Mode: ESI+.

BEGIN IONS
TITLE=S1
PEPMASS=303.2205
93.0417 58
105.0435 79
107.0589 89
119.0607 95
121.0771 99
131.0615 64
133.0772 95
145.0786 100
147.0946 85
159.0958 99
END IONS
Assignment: No annotation. Retention 3.4 min.

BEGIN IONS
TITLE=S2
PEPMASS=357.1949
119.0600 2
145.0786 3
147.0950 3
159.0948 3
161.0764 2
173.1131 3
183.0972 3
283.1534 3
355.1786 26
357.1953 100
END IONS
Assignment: Fragments with one fitting formula: 119.0600 C7H7N2+. Retention 3.6 min.

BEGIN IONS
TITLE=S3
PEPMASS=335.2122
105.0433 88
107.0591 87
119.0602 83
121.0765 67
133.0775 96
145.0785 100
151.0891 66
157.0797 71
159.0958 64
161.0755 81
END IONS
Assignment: Fragments with one fitting formula: 119.0602 C7H7N2+. Retention 3.5 min.

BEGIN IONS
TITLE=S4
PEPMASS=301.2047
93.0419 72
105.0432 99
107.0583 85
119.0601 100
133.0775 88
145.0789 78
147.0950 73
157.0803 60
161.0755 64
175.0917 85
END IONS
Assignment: No annotation. Retention 3.6 min.

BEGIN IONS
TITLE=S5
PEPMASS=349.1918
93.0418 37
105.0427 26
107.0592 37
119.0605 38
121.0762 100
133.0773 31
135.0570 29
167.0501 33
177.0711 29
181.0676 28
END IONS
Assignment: Fragments with one fitting formula: 119.0605 C7H7N2+. Retention 3.4 min.

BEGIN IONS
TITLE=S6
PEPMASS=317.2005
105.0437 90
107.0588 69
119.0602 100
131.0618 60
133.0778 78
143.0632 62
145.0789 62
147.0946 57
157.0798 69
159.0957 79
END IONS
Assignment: Fragments with one fitting formula: 119.0602 C7H7N2+. Retention 3.7 min.

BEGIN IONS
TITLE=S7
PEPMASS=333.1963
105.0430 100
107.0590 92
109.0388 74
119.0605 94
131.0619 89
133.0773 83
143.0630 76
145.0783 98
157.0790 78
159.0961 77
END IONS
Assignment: Fragments with one fitting formula: 119.0605 C7H7N2+. Retention 3.7 min.

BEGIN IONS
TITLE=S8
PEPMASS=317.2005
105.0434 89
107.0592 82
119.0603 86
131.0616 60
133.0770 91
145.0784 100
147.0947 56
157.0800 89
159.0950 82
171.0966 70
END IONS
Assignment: Fragments with one fitting formula: 119.0603 C7H7N2+. Retention 3.5 min.

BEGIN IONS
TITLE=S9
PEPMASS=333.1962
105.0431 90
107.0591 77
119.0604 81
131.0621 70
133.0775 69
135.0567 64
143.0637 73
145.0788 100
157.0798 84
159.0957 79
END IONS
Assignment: Fragments with one fitting formula: 119.0604 C7H7N2+. Retention 3.7 min.

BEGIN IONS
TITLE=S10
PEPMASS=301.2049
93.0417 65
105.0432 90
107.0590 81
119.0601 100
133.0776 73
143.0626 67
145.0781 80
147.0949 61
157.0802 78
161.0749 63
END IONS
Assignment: Not annotated. Retention 3.6 min.

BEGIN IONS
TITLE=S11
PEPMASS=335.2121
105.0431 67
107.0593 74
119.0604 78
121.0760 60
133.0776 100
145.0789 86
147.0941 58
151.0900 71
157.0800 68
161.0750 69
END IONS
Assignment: Fragments with one fitting formula: 119.0604 C7H7N2+. Retention 3.5 min.

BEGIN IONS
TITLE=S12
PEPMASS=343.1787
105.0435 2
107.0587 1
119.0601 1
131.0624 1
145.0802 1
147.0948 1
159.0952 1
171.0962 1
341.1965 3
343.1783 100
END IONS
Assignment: Fragments with one fitting formula: 119.0601 C7H7N2+. Retention 3.4 min.

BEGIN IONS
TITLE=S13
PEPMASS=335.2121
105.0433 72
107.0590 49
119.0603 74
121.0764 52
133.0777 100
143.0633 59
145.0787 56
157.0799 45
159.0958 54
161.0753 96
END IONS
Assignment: Fragments with one fitting formula: 119.0603 C7H7N2+. Retention 3.6 min.

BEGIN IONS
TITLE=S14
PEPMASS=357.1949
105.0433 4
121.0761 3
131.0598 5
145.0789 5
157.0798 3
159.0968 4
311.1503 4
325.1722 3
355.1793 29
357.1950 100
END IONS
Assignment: Candidate ion formulas, none certain: C17H30N2O4P+, score 0.36. Retention 3.5 min.

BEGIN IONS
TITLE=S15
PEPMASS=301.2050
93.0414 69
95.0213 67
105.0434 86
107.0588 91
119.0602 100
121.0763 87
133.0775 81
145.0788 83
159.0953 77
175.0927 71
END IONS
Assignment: No annotation. Retention 3.7 min.

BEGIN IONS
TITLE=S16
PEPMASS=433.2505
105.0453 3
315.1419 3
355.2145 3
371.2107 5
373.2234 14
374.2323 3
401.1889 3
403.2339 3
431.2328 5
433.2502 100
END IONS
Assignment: Fragments with one fitting formula: 105.0453 C6H5N2+. Retention 3.6 min.

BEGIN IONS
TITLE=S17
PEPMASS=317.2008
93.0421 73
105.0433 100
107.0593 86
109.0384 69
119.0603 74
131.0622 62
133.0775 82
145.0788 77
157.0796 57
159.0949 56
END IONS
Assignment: Fragments with one fitting formula: 119.0603 C7H7N2+. Retention 3.3 min.

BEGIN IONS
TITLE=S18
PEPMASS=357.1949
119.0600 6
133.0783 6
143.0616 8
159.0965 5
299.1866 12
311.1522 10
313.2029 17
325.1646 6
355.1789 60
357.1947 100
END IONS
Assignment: Candidate ion formulas, none certain: C17H30N2O4P+, score 0.31. Mass differences fit C2H6O to 311.1522. Fragments with one fitting formula: 119.0600 C7H7N2+. Retention 3.8 min.

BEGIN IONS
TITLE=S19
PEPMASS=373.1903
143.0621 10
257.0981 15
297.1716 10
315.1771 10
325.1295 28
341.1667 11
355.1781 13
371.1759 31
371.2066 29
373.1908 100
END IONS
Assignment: Mass differences fit H2O to 355.1781. Retention 3.7 min.

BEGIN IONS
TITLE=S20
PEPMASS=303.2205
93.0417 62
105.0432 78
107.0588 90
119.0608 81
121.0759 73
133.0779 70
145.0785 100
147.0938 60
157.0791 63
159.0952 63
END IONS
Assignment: Unassigned. Retention 3.6 min.

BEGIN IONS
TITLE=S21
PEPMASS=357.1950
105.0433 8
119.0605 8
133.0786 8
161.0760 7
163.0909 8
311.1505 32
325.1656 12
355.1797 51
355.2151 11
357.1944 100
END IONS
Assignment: Fragments with one fitting formula: 119.0605 C7H7N2+. Retention 3.7 min.

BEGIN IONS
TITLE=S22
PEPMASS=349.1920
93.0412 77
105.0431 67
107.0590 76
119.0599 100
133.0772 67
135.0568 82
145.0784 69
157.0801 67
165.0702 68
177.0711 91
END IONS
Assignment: Fragments with one fitting formula: 165.0702 C13H9+, 119.0599 C7H7N2+. Retention 3.3 min.

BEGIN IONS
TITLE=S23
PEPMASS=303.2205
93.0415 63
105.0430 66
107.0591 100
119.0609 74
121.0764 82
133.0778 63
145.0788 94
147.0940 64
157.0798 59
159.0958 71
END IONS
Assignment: Unknown. Retention 3.7 min.

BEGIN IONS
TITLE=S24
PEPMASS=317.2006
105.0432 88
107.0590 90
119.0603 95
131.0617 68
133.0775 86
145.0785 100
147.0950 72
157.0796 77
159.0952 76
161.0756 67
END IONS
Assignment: Fragments with one fitting formula: 119.0603 C7H7N2+. Retention 3.3 min.

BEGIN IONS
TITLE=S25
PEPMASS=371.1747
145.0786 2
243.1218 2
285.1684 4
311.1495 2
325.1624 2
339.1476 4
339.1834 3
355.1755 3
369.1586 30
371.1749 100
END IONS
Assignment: Mass differences fit CH4O to 339.1476. Retention 3.4 min.

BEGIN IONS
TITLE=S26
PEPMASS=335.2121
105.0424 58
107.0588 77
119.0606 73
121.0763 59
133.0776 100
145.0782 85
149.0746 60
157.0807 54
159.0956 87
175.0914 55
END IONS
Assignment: Fragments with one fitting formula: 119.0606 C7H7N2+. Retention 3.4 min.

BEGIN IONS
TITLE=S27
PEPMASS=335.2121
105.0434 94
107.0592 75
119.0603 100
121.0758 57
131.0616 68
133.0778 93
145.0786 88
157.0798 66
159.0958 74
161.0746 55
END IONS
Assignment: Fragments with one fitting formula: 119.0603 C7H7N2+. Retention 3.5 min.

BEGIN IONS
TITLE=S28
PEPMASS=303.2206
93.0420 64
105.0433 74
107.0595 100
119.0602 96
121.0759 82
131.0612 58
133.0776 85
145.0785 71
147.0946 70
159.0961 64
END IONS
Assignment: No annotation. Retention 3.8 min.

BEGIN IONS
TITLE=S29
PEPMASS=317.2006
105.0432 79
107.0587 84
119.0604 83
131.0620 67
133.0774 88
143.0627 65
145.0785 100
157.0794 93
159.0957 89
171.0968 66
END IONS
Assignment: Fragments with one fitting formula: 119.0604 C7H7N2+. Retention 3.4 min.

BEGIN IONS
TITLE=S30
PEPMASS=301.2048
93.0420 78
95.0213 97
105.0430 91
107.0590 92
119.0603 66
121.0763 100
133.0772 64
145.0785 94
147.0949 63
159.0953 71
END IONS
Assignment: No annotation. Retention 3.4 min.

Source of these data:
Sample origin: Sarcophyton glaucum
Acquired on: maXis
Latitude and longitude as deposited: 7.08 N, 134.26 E
Setting: Turtle Cove
Material: soft coral crude extract
Strain: S. glaucum clade D
Extract: dichloromethane-methanol (1:1)
Method: C18 reverse phase, ESI positive, maXis
Study: Sarcophyton coral samples from Palau
